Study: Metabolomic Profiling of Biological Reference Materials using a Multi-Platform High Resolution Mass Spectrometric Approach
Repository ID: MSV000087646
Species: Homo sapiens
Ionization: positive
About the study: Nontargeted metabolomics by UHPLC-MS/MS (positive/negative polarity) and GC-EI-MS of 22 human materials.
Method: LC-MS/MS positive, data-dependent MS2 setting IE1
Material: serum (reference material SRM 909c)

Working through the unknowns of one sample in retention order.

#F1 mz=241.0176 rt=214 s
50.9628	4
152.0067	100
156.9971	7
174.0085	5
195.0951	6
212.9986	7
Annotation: C5H6N4NaO6+; most likely C5H6N4O6 as [M+Na]+. No structure assigned. Likely class: Carboxylic acids and derivatives. This ion alone may not settle the call.
Peak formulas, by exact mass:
152.0067 C3H3N3NaO3+ (C2H3NO3 lost)

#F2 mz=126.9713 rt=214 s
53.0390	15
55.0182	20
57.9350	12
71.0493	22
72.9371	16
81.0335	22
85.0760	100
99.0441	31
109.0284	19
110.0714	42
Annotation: No confident match or formula.

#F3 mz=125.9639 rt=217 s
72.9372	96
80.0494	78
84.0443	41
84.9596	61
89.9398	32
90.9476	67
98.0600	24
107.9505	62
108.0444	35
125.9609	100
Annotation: Likely inorganic or metal-containing ion.
